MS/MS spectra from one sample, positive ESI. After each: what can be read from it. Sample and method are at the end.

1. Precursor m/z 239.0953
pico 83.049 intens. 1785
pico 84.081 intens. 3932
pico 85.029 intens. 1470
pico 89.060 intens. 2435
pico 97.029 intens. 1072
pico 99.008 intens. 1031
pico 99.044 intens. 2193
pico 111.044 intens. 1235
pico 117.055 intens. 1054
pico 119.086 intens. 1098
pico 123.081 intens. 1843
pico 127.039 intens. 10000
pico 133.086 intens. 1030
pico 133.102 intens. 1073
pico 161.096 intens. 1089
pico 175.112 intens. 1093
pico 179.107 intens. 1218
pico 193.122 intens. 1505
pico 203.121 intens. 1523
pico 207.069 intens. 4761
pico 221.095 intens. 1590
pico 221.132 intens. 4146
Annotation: Mass differences fit CH4O to 207.069. By mass alone: 133.102 C10H13+, 133.086 C6H13O3+, 123.081 C8H11O+, 119.086 C9H11+, 117.055 C5H9O3+, 89.060 C4H9O2+, 84.081 C5H10N+, 83.049 C5H7O+. Possible markers: 89.060 (polyethylene glycol unit), 84.081 (lysine or pipecolate immonium). Retention 38 s.

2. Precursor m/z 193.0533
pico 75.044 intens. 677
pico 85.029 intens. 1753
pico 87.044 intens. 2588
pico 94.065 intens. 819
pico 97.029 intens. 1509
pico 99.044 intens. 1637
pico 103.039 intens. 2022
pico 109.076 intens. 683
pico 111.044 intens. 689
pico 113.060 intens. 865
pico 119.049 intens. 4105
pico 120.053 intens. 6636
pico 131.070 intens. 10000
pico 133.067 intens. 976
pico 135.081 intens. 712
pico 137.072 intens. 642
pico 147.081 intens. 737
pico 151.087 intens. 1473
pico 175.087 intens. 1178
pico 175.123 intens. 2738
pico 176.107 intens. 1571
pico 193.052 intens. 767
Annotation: By mass alone: 131.070 C6H11O3+, 113.060 C6H9O2+, 103.039 C4H7O3+, 99.044 C5H7O2+, 87.044 C4H7O2+, 85.029 C4H5O2+, 75.044 C3H7O2+. Retention 39 s.

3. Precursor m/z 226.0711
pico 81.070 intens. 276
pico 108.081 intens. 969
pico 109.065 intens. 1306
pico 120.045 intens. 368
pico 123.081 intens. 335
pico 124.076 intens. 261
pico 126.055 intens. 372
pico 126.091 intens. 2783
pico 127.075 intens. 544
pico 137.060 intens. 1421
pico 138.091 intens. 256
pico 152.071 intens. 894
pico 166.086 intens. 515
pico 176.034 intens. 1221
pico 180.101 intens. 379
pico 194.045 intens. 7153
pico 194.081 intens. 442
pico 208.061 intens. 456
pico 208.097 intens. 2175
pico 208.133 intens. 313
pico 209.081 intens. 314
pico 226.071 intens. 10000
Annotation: Ion C10H12NO5+, likely [M+H]+ of C10H11NO5; structure open. Retention 179 s.
Annotated peaks: 226.071: C10H12NO5+ (precursor); 208.061: C10H10NO4+ (H2O lost); 194.045: C9H8NO4+ (CH4O lost); 176.034: C9H6NO3+ (CH6O2 lost); 152.071: C8H10NO2+ (C2H2O3 lost); 137.060: C8H9O2+ (C2H3NO3 lost); 127.075: C7H11O2+ (C3HNO3 lost); 126.091: C7H12NO+ (C3O4 lost); 126.055: C6H8NO2+ (C4H4O3 lost); 123.081: C8H11O+ (C2HNO4 lost); 120.045: C7H6NO+ (C3H6O4 lost); 109.065: C7H9O+ (C3H3NO4 lost); 108.081: C7H10N+ (C3H2O5 lost)

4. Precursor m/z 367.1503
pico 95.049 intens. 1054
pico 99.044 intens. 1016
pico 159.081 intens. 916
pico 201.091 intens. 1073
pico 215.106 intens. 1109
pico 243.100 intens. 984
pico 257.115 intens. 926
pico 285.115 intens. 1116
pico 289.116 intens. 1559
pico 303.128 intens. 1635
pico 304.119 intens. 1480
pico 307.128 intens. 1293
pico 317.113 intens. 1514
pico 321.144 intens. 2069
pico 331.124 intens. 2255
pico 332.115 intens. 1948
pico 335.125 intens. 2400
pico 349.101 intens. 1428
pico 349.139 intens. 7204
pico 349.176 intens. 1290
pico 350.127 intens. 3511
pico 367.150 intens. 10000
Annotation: The ion is C17H23N2O7+. A better scan would help confirm this. Retention 183 s.
Annotated peaks: 367.150: C17H23N2O7+ (precursor); 349.139: C17H21N2O6+ (H2O lost); 335.125: C16H19N2O6+ (CH4O lost); 317.113: C16H17N2O5+ (CH6O2 lost); 307.128: C15H19N2O5+ (C2H4O2 lost); 304.119: C16H18NO5+ (CH5NO2 lost); 289.116: C12H19NO7+•; 257.115: C11H17N2O5+ (C6H6O2 lost); 215.106: C14H15O2+ (C3H8N2O5 lost); 201.091: C13H13O2+ (C4H10N2O5 lost); 159.081: C11H11O+; 99.044: C5H7O2+; 95.049: C6H7O+

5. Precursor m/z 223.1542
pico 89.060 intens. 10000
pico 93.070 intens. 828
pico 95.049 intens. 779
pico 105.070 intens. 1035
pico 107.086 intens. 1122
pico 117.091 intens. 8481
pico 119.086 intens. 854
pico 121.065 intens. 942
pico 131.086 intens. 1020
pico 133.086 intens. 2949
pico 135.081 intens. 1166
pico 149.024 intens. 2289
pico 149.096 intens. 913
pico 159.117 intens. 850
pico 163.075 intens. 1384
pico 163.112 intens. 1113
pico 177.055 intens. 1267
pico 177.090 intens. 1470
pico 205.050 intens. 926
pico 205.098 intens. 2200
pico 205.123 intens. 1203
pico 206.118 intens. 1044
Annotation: [M+H]+ of C10H22O5; best candidate, uncertain: 3,6,9,12-Tetraoxatetradecan-1-ol, CCOCCOCCOCCOCCO. Class: Organooxygen compounds. Retention 226 s.
Annotated peaks: 135.081: C9H11O+ (CH12O4 lost); 133.086: C6H13O3+ (C4H10O2 lost); 121.065: C8H9O+ (C2H14O4 lost); 119.086: C9H11+ (CH12O5 lost); 117.091: C6H13O2+ (C4H10O3 lost); 107.086: C8H11+ (C2H12O5 lost); 105.070: C8H9+ (C2H14O5 lost); 95.049: C6H7O+ (C4H16O4 lost); 93.070: C7H9+ (C3H14O5 lost); 89.060: C4H9O2+ (C6H14O3 lost)
Candidates for C10H22O5 [M+H]+, with the chance of each: 3,6,9,12-Tetraoxatetradecan-1-ol, CCOCCOCCOCCOCCO, p=0.56; something else, p=0.44

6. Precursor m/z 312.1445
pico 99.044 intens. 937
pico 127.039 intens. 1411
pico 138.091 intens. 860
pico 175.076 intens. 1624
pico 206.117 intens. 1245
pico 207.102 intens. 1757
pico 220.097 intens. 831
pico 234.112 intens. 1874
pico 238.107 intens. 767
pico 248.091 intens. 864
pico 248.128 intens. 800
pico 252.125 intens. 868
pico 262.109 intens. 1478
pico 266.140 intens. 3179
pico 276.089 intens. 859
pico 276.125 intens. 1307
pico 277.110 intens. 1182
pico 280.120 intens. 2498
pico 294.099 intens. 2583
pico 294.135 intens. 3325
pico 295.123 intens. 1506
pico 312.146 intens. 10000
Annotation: Ion C15H22NO6+, likely [M+H]+ of C15H21NO6; structure open. Retention 227 s.
Annotated peaks: 312.146: C15H22NO6+ (precursor); 266.140: C14H20NO4+ (CH2O2 lost); 262.109: C14H16NO4+ (CH6O2 lost); 248.128: C14H18NO3+ (CH2O2 + H2O lost); 248.091: C13H14NO4+ (C2H8O2 lost); 238.107: C12H16NO4+ (C3H6O2 lost); 234.112: C13H16NO3+ (C2H6O3 lost); 220.097: C12H14NO3+ (C3H8O3 lost); 207.102: C12H15O3+ (C3H7NO3 lost); 206.117: C12H16NO2+ (C3H6O4 lost); 175.076: C11H11O2+ (C4H11NO4 lost); 138.091: C8H12NO+ (C7H10O5 lost); 127.039: C6H7O3+ (C9H15NO3 lost); 99.044: C5H7O2+

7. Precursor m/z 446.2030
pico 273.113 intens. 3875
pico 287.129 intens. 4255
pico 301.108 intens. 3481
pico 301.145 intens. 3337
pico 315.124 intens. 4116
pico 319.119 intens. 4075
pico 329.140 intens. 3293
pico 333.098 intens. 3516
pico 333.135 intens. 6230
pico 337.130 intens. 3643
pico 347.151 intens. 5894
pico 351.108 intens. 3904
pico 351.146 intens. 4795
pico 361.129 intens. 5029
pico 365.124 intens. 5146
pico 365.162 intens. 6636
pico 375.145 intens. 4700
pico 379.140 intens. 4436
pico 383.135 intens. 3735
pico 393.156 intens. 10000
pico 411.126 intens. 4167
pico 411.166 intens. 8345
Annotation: Ion C20H32NO10+, likely [M+NH4]+ of C20H28O10; structure open. Retention 309 s.
Annotated peaks: 411.166: C20H27O9+ (H2O + NH3 lost); 393.156: C20H25O8+ (2 H2O + NH3 lost); 383.135: C18H23O9+ (C2H9NO lost); 379.140: C19H23O8+ (CH9NO2 lost); 375.145: C20H23O7+ (H9NO3 lost); 365.124: C18H21O8+ (C2H11NO2 lost); 361.129: C19H21O7+ (CH11NO3 lost); 351.108: C17H19O8+ (C3H13NO2 lost); 333.098: C17H17O7+ (C3H15NO3 lost); 329.140: C19H21O5+ (CH11NO5 lost); 319.119: C17H19O6+ (C3H13NO4 lost); 315.124: C18H19O5+ (C2H13NO5 lost); 301.108: C17H17O5+ (C3H15NO5 lost); 287.129: C17H19O4+ (C3H13NO6 lost)

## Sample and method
Source given for the study: environmental samples
MS platform: Q Exactive
Study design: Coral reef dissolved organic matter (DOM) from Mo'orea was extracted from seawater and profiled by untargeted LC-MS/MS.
Material: seawater DOM (PPL extract)
Setting: coral reef, Mo'orea
Method: Q Exactive LC-MS/MS, PPL extract
Study: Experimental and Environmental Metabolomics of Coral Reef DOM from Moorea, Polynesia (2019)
